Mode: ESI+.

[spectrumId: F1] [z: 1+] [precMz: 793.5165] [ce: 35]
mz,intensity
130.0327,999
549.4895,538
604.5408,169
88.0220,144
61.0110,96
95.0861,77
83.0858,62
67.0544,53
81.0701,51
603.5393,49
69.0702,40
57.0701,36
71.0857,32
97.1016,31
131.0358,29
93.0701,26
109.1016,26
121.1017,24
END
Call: Formula: undetermined. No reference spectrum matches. Elutes at 53 s.

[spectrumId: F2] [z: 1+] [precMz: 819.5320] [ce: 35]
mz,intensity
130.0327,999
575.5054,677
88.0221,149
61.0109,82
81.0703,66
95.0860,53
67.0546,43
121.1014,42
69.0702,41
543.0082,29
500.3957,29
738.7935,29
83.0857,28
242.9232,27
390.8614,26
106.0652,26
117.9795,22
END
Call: Formula: undetermined. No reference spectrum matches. Elutes at 53 s.

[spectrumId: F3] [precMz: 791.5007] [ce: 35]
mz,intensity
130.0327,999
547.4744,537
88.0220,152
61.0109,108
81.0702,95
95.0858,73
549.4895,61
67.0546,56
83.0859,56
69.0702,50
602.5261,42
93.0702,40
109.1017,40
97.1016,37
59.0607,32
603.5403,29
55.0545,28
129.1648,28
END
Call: Formula: undetermined. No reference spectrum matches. Elutes at 53 s.

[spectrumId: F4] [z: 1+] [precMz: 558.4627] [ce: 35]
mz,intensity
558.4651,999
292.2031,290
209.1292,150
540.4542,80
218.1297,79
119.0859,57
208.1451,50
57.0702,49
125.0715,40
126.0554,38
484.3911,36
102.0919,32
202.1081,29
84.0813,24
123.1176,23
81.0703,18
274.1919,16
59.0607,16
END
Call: Tentative composition C34H60N3O3+. Elutes at 62 s.
Peak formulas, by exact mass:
  558.4651 precursor
  540.4542 C34H58N3O2+
  484.3911 C30H50N3O2+
  292.2031 C16H26N3O2+
  274.1919 C16H24N3O+
  218.1297 C12H16N3O+
  209.1292 C11H17N2O2+
  208.1451 C11H18N3O+
  126.0554 C6H8NO2+
  125.0715 C6H9N2O+
  123.1176 C9H15+
  119.0859 C9H11+
  102.0919 C5H12NO+
  84.0813 C5H10N+
  81.0703 C6H9+
  59.0607 C2H7N2+
  57.0702 C4H9+

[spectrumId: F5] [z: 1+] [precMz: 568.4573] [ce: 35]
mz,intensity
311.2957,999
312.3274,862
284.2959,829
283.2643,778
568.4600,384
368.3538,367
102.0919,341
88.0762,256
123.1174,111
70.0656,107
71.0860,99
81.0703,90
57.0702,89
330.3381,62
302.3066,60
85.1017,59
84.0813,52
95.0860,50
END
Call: Tentative composition C33H62NO6+. The spectrum may be mixed. Elutes at 63 s.
Peak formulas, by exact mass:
  568.4600 precursor
  368.3538 C23H46NO2+
  330.3381 C20H44NO2+
  312.3274 C20H42NO+
  311.2957 C20H39O2+
  302.3066 C18H40NO2+
  284.2959 C18H38NO+
  283.2643 C18H35O2+
  123.1174 C9H15+
  102.0919 C5H12NO+
  95.0860 C7H11+
  88.0762 C4H10NO+
  85.1017 C6H13+
  84.0813 C5H10N+
  81.0703 C6H9+
  71.0860 C5H11+
  70.0656 C4H8N+
  57.0702 C4H9+

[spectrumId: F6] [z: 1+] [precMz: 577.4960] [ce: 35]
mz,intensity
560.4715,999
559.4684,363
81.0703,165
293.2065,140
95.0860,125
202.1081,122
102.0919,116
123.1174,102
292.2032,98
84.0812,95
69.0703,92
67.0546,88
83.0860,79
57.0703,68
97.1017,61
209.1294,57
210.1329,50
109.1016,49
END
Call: Tentative composition C34H63N4O3+. What was isolated is the M+2 isotope of that ion. The spectrum may be mixed. Elutes at 63 s.

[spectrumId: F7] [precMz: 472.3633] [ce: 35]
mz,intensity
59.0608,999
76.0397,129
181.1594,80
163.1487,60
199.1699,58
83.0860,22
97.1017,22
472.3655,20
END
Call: Tentative composition C26H50NO6+. The call may need more than this one scan. Much of the strong signal is not assigned to this ion. Elutes at 71 s.

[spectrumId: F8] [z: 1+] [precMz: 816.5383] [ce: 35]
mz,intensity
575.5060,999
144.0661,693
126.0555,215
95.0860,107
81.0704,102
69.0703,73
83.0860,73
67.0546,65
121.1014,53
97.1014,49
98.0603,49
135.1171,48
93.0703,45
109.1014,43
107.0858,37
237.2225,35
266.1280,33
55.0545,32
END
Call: Formula: undetermined. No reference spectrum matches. Elutes at 75 s.

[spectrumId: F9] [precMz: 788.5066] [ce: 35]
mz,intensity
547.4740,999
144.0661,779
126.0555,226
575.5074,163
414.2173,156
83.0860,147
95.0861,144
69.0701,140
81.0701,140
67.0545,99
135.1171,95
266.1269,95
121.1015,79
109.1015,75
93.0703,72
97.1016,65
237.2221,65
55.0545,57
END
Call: Formula: undetermined. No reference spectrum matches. Elutes at 76 s.

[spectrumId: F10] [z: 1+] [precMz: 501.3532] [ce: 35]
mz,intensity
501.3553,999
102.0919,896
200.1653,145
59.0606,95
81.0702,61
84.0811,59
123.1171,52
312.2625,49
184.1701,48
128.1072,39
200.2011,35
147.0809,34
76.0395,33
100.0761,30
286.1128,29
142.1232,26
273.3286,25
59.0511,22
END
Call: Candidate ion formulas, none certain: C26H49N2O7+, score 0.77. Assuming C26H49N2O7+: fragments: 200.1653 C11H22NO2+, 184.1701 C11H22NO+, 128.1072 C7H14NO+, 123.1171 C9H15+, 102.0919 C5H12NO+, 84.0811 C5H10N+, 81.0702 C6H9+, 59.0606 C2H7N2+. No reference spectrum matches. Elutes at 76 s.

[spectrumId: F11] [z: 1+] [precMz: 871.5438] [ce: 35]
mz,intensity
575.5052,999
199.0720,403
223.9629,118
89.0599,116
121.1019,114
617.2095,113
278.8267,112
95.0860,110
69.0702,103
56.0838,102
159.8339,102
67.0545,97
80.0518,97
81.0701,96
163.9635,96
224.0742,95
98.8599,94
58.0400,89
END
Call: Formula: undetermined. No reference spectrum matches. Elutes at 76 s.

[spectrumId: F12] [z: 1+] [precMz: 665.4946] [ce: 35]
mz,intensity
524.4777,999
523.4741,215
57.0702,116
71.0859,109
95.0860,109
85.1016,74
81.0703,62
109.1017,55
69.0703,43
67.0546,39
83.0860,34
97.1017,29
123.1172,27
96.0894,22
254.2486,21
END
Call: The ion is C35H71NO8P+. What was isolated is the M+1 isotope of that ion. Elutes at 96 s.

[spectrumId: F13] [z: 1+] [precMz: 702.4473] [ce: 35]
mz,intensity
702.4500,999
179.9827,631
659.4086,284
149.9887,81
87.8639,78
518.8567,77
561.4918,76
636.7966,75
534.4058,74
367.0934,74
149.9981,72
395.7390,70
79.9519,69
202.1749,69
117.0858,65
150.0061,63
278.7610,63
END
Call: Probably PE 30:0, C35H70NO8P, as [M+K]+. This ion alone may not settle the call. Elutes at 100 s.
Peak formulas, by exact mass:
  702.4500 precursor
  659.4086 C33H65KO8P+
  367.0934 C12H25KO8P+
  179.9827 C2H8KNO4P+

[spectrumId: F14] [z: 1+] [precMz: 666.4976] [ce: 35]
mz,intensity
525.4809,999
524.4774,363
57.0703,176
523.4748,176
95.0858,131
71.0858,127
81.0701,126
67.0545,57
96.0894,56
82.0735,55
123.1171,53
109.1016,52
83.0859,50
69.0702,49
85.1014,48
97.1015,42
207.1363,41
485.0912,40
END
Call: Tentative composition C35H71NO8P+. What was isolated is the M+2 isotope of that ion. Elutes at 101 s.

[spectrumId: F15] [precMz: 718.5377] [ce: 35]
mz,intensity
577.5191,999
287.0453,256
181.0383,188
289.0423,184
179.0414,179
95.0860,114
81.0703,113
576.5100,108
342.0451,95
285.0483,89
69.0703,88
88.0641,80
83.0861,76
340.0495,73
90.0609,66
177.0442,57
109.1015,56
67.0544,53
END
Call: Probably PE 34:1, C39H76NO8P, as [M+H]+. The spectrum may be mixed. Elutes at 105 s.
Peak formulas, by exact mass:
  577.5191 C37H69O4+
  181.0383 C8H7NO4+•
  109.1015 C8H13+
  95.0860 C7H11+
  83.0861 C6H11+
  81.0703 C6H9+
  69.0703 C5H9+
  67.0544 C5H7+

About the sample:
Organism: Vibrio cholerae
MS platform: Thermo Fusion Orbitrap
Material: bacterial cells
Strain: N16961 background
Method: hilic pos
Sample: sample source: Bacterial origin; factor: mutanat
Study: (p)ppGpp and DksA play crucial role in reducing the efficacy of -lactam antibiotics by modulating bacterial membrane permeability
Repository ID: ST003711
